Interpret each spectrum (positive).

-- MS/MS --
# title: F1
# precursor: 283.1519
- 95.080	1%
- 99.072	1%
- 149.052	1%
- 165.089	1% (C10H13O2+)
- 171.090	1%
- 171.113	1%
- 183.099	1% (C10H15O3+)
- 189.091	1% (C12H13O2+ (C3H10O3 lost))
- 207.099	1% (C12H15O3+ (C3H8O2 lost))
- 245.087	1%
- 249.149	1%
- 265.140	12% (C15H21O4+ (H2O lost))
- 266.143	3%
- 267.153	2%
- 270.075	1%
- 281.099	1%
- 281.132	3%
- 283.152	100% (C15H23O5+ precursor)
-> Best ion formula, uncertain: C15H23O5+. This scan alone may not settle the call. Eluted at 2.4 min.
Candidates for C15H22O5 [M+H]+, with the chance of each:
artemisinin, CC1CCC2C(C)C(=O)OC3OC4(C)CCC1C32OO4 (11%)
11-O-debenzoyltashironin, CC1CCC2(O)C13CC(=O)C1(C)C(O)(OCC21C)C3O (5%)
C=C1C(O)OC2OC3(C)CCC4C(C)CCC1C24OO3 (4%)
other (80%)

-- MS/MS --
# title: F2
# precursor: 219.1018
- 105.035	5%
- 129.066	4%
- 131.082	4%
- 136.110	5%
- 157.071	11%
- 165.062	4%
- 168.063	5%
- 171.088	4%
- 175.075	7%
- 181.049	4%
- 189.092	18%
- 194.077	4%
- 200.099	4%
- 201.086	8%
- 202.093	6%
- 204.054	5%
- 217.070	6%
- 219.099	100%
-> Best ion formula, uncertain: C13H15O3+. Eluted at 2.6 min.

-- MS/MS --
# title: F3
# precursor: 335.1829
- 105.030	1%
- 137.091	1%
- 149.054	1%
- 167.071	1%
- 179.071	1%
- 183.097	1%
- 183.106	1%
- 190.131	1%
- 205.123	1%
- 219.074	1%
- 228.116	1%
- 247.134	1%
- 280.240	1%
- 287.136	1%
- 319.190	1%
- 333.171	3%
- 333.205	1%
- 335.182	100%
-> Best ion formula, uncertain: C17H28NaO5+. This ion alone may not settle the call. Eluted at 3.3 min.

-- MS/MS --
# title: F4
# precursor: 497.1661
- 89.056	4%
- 133.083	8%
- 151.037	100% (C8H7O3+)
- 152.041	10%
- 169.048	23% (C8H9O4+)
- 185.079	47% (C9H13O4+)
- 186.082	6%
- 283.148	4% (C22H19+)
- 295.081	21% (C14H15O7+)
- 313.092	29% (C14H17O8+)
- 494.270	38%
- 494.773	26%
- 495.269	14%
-> [M+H]+ of C23H28O12; a weak lead is COc1cc(C(=O)OCC2OC(Oc3cc(OC)c(OC)c(OC)c3)C(O)C(O)C2O)ccc1O or something close to it. Eluted at 2.9 min.
Candidates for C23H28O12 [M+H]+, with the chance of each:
COc1cc(C(=O)OCC2OC(Oc3cc(OC)c(OC)c(OC)c3)C(O)C(O)C2O)ccc1O (21%)
other (79%)

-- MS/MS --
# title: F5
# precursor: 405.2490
- 125.093	17%
- 143.104	11%
- 153.088	7%
- 171.101	27% (C9H15O3+)
- 189.112	49% (C9H17O4+)
- 190.111	5%
- 217.143	96% (C11H21O4+)
- 218.145	7%
- 227.127	33% (C12H19O4+)
- 228.130	5%
- 245.138	100% (C12H21O5+)
- 246.140	17%
- 369.228	38% (C20H33O6+ (2 H2O lost))
- 370.233	8%
- 387.237	100% (C20H35O7+ (H2O lost))
- 388.242	13%
- 403.176	10%
- 403.210	11%
-> Best ion formula, uncertain: C20H37O8+. Eluted at 3.4 min.

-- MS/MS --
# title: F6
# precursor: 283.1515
- 99.042	1%
- 126.059	1%
- 187.111	1% (C13H15O+ (C2H8O4 lost))
- 207.066	1%
- 207.097	1%
- 223.093	1%
- 239.079	1%
- 247.126	2%
- 248.107	1%
- 251.129	1% (C14H19O4+ (CH4O lost))
- 263.147	1%
- 265.105	1%
- 265.140	18% (C15H21O4+ (H2O lost))
- 266.142	6%
- 267.133	1%
- 270.075	1%
- 281.136	9%
- 283.152	100% (C15H23O5+ precursor)
-> Best ion formula, uncertain: C15H23O5+. This scan alone may not settle the call. Eluted at 2.5 min.
Candidates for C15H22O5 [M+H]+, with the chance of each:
artemisinin, CC1CCC2C(C)C(=O)OC3OC4(C)CCC1C32OO4 (11%)
11-O-debenzoyltashironin, CC1CCC2(O)C13CC(=O)C1(C)C(O)(OCC21C)C3O (5%)
C=C1C(O)OC2OC3(C)CCC4C(C)CCC1C24OO3 (4%)
other (80%)

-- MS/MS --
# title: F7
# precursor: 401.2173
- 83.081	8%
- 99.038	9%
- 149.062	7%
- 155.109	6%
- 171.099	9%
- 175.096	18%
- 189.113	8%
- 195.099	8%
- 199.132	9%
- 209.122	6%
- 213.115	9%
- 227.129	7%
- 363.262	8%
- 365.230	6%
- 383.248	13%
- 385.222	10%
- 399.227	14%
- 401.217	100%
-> Best ion formula, uncertain: C20H33O8+. This ion alone may not settle the call. Eluted at 3.3 min.

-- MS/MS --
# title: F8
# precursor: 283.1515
- 109.062	2%
- 133.029	1% (C8H5O2+)
- 161.100	2%
- 187.109	1%
- 189.089	2% (C12H13O2+ (C3H10O3 lost))
- 201.099	1%
- 219.130	1%
- 241.012	1%
- 249.137	1%
- 265.141	20% (C15H21O4+ (H2O lost))
- 266.138	2%
- 267.030	1%
- 267.122	1% (C14H19O5+ (CH4 lost))
- 268.076	3%
- 268.811	1%
- 281.097	2%
- 281.135	9%
- 283.152	100% (C15H23O5+ precursor)
-> Best ion formula, uncertain: C15H23O5+. This scan alone may not settle the call. Eluted at 2.4 min.
Candidates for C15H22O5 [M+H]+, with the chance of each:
artemisinin, CC1CCC2C(C)C(=O)OC3OC4(C)CCC1C32OO4 (11%)
11-O-debenzoyltashironin, CC1CCC2(O)C13CC(=O)C1(C)C(O)(OCC21C)C3O (5%)
C=C1C(O)OC2OC3(C)CCC4C(C)CCC1C24OO3 (4%)
other (80%)

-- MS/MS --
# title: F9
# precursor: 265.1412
- 99.041	2%
- 125.060	2% (C7H9O2+)
- 139.067	1%
- 141.088	1%
- 149.093	3%
- 153.087	1%
- 167.104	1%
- 189.115	1%
- 191.106	3% (C12H15O2+ (C3H6O2 lost))
- 197.114	2% (C11H17O3+ (C4H4O lost))
- 207.136	2% (C13H19O2+ (C2H2O2 lost))
- 209.115	15% (C12H17O3+ (C3H4O lost))
- 210.123	1%
- 213.124	2%
- 231.136	4%
- 249.117	1%
- 249.151	8%
- 265.141	100% (C15H21O4+ precursor)
-> Ion C15H21O4+, likely [M+H]+ of C15H20O4; structure open. This scan alone may not settle the call. Eluted at 2.8 min.
Candidates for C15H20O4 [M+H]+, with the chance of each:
Gamma-CEHC, Cc1c(O)cc2c(c1C)OC(C)(CCC(=O)O)CC2 (36%)
Cc1cc(O)c(C)c2c1OC(C)(CCC(=O)O)CC2 (16%)
Cc1cc2c(c(C)c1O)CCC(C)(CCC(=O)O)O2 (3%)
other (45%)

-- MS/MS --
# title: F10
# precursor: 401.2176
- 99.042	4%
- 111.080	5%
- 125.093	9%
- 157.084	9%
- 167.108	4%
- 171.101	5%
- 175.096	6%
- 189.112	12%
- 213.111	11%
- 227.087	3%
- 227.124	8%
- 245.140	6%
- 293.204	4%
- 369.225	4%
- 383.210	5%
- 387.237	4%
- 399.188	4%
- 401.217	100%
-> Best ion formula, uncertain: C20H33O8+. This ion alone may not settle the call. Eluted at 3.3 min.

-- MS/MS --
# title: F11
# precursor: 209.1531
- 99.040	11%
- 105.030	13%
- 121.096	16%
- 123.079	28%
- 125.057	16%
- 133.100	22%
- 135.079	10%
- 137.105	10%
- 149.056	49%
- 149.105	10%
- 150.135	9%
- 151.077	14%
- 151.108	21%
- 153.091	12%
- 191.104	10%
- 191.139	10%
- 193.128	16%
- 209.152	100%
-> Best ion formula, uncertain: C13H21O2+. Eluted at 2.7 min.

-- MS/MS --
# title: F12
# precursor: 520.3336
- 87.039	6%
- 89.056	35%
- 131.067	5%
- 133.084	61% (C6H13O3+ (*CCOCCOCCO))
- 134.084	6%
- 177.110	32% (C8H17O4+ (*CCOCCOCCOCCO))
- 219.100	15% (C13H15O3+)
- 220.104	6%
- 221.133	11% (C17H17+)
- 265.146	9%
- 267.156	31% (C15H23O4+)
- 277.106	7% (C15H17O5+)
- 327.206	7%
- 459.277	4% (C20H43O11+ (*OCCOCCOCCOCCOCCOCCOCCOCCOCCOCCO))
- 503.305	100% (C22H47O12+ (NH3 lost))
- 504.312	24%
- 505.314	6%
- 520.332	82% (C22H50NO12+ precursor)
-> [M+NH4]+ of C22H46O12, probably undecaethylene glycol, OCCOCCOCCOCCOCCOCCOCCOCCOCCOCCOCCO. Eluted at 2.6 min.
Candidates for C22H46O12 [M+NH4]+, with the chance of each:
undecaethylene glycol, OCCOCCOCCOCCOCCOCCOCCOCCOCCOCCOCCO (83%)
other (17%)

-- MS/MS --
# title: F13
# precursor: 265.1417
- 123.077	2%
- 137.096	2% (C9H13O+)
- 139.109	2%
- 141.093	2%
- 149.094	2% (C10H13O+)
- 165.089	2% (C10H13O2+)
- 173.093	2%
- 177.066	2%
- 189.128	2% (C13H17O+ (C2H4O3 lost))
- 191.106	5% (C12H15O2+ (C3H6O2 lost))
- 203.141	3% (C14H19O+ (CH2O3 lost))
- 207.140	4%
- 209.118	19% (C12H17O3+ (C3H4O lost))
- 219.077	2%
- 220.081	2%
- 231.141	3%
- 249.147	14%
- 265.142	100% (C15H21O4+ precursor)
-> Best ion formula, uncertain: C15H21O4+. Eluted at 2.8 min.
Candidates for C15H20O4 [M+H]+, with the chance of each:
CCC(=O)Oc1cc2c(c(OC)c1C)COC(C)C2 (15%)
CCC(=O)Oc1c(C)c(OC)cc2c1COC(C)C2 (9%)
COC(=O)CC1Cc2c(C)c(OC)c(C)c(C)c2O1 (4%)
other (72%)

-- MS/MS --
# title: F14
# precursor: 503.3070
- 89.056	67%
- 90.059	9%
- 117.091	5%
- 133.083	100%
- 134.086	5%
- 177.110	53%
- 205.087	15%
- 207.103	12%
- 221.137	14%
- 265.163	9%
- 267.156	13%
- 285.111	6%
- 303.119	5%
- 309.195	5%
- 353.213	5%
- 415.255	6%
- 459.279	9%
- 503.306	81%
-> The ion is C22H47O12+. This scan alone may not settle the call. Eluted at 2.5 min.

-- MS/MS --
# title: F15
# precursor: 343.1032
- 99.042	4% (C5H7O2+)
- 109.026	5%
- 155.074	5%
- 163.074	21% (C10H11O2+)
- 169.050	6% (C8H9O4+)
- 170.058	4%
- 181.048	100% (C9H9O4+)
- 182.053	13%
- 199.057	10% (C9H11O5+)
- 267.152	7%
- 325.094	27%
- 326.094	6%
- 343.104	13% (C15H19O9+ precursor)
-> Best ion formula, uncertain: C15H19O9+. This scan alone may not settle the call. Eluted at 2.9 min.

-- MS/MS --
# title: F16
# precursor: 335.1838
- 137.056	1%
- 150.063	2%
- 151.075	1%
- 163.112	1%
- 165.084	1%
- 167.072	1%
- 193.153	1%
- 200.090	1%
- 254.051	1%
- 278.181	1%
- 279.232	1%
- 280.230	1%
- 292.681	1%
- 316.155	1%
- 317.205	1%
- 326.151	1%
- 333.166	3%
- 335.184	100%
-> Best ion formula, uncertain: C17H28NaO5+. This ion alone may not settle the call. Eluted at 3.3 min.

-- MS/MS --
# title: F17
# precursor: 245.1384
- 83.082	6%
- 97.096	7%
- 107.084	2% (C8H11+)
- 125.093	43%
- 126.094	3%
- 130.081	2%
- 143.104	5%
- 153.093	4%
- 171.099	22% (C9H15O3+ (C3H6O2 lost))
- 181.121	3% (C11H17O2+ (CH2O2 + H2O lost))
- 183.137	2% (C11H19O2+ (CH2O3 lost))
- 189.111	37% (C9H17O4+ (C3H4O lost))
- 190.119	6%
- 227.126	28% (C12H19O4+ (H2O lost))
- 228.130	4%
- 245.138	100% (C12H21O5+ precursor)
-> Best ion formula, uncertain: C12H21O5+. This scan alone may not settle the call. Eluted at 2.7 min.

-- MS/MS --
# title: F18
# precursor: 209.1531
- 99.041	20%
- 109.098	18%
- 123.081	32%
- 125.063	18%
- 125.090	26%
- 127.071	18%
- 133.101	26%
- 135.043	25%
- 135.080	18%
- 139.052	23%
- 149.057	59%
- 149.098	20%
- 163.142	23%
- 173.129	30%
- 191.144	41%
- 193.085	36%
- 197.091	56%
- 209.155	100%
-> Best ion formula, uncertain: C13H21O2+. Eluted at 2.6 min.

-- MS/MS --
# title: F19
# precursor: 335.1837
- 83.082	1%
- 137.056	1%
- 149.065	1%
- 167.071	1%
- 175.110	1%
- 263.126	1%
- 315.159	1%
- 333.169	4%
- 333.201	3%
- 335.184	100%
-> Best ion formula, uncertain: C17H28NaO5+. This ion alone may not settle the call. Eluted at 3.3 min.

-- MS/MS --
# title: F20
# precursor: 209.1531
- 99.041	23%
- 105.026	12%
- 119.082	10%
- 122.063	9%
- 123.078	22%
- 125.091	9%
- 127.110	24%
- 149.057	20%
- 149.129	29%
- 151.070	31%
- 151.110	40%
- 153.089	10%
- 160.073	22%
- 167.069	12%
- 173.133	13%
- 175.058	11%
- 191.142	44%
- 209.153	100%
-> The ion is C13H21O2+. Eluted at 2.8 min.

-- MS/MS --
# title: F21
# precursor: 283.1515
- 123.075	1%
- 165.088	1%
- 167.069	1% (C9H11O3+)
- 175.113	1% (C12H15O+)
- 183.098	1%
- 197.081	1% (C10H13O4+ (C5H10O lost))
- 205.122	1% (C13H17O2+ (C2H6O3 lost))
- 228.104	1%
- 247.109	1%
- 247.138	1%
- 249.151	1%
- 263.078	1%
- 265.141	17% (C15H21O4+ (H2O lost))
- 265.179	1%
- 266.149	2%
- 267.113	1%
- 281.137	3%
- 283.152	100% (C15H23O5+ precursor)
-> Best ion formula, uncertain: C15H23O5+. This scan alone may not settle the call. Eluted at 2.4 min.
Candidates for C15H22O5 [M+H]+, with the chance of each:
artemisinin, CC1CCC2C(C)C(=O)OC3OC4(C)CCC1C32OO4 (11%)
11-O-debenzoyltashironin, CC1CCC2(O)C13CC(=O)C1(C)C(O)(OCC21C)C3O (5%)
C=C1C(O)OC2OC3(C)CCC4C(C)CCC1C24OO3 (4%)
other (80%)

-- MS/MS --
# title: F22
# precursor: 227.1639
- 99.077	10%
- 109.098	27%
- 121.099	6% (C9H13+)
- 123.077	15%
- 125.094	11% (C8H13O+)
- 127.073	10% (C7H11O2+)
- 127.109	52%
- 128.113	7%
- 133.099	10% (C10H13+ (C3H10O3 lost))
- 149.131	11% (C11H17+ (C2H6O3 lost))
- 151.111	44% (C10H15O+ (C3H8O2 lost))
- 167.141	10% (C11H19O+ (C2H4O2 lost))
- 169.123	14% (C10H17O2+ (C3H6O lost))
- 173.130	11% (C13H17+ (3 H2O lost))
- 191.143	24% (C13H19O+ (2 H2O lost))
- 209.153	100% (C13H21O2+ (H2O lost))
- 210.155	9%
- 227.164	41% (C13H23O3+ precursor)
-> Ion C13H23O3+, likely [M+H]+ of C13H22O3; structure open. Eluted at 2.7 min.
Candidates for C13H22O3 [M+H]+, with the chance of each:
6,6-dimethyl-2,5,10-undecanetrione, CC(=O)CCCC(C)(C)C(=O)CCC(C)=O (19%)
other (81%)

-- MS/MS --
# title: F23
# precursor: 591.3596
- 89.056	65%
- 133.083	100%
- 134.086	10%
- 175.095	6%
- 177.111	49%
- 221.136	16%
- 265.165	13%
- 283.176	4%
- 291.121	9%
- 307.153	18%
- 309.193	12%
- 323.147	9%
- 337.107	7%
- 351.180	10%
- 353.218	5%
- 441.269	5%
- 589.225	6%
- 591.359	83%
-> The ion is C26H55O14+. This scan alone may not settle the call. Eluted at 2.6 min.

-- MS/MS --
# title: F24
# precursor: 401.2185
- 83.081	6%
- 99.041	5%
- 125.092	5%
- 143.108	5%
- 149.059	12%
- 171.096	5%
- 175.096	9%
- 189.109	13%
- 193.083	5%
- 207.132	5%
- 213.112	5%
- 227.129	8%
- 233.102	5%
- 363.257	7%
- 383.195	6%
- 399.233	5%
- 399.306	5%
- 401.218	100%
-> Best ion formula, uncertain: C20H33O8+. This ion alone may not settle the call. Eluted at 3.3 min.

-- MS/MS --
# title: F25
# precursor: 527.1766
- 181.049	100% (C9H9O4+)
- 182.052	10%
- 185.080	26% (C9H13O4+)
- 199.059	10% (C9H11O5+)
- 325.092	9% (C15H17O8+)
- 343.103	17% (C15H19O9+)
-> [M+H]+ of C24H30O13; a weak lead is COc1cc(C(=O)OCC2OC(Oc3cc(OC)c(OC)c(OC)c3)C(O)C(O)C2O)cc(OC)c1O or something close to it. Eluted at 2.8 min.
Candidates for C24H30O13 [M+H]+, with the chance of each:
COc1cc(C(=O)OCC2OC(Oc3cc(OC)c(OC)c(OC)c3)C(O)C(O)C2O)cc(OC)c1O (12%)
COc1cc(OC)c(OC2OC(COC(=O)c3cc(OC)c(O)c(OC)c3)C(O)C(O)C2O)c(OC)c1 (in silico) (4%)
other (84%)

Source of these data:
Species: Homo sapiens
Acquired on: maXis
Material: skin
Clinical group: healthy
Study: DrugMetabolism
Tags: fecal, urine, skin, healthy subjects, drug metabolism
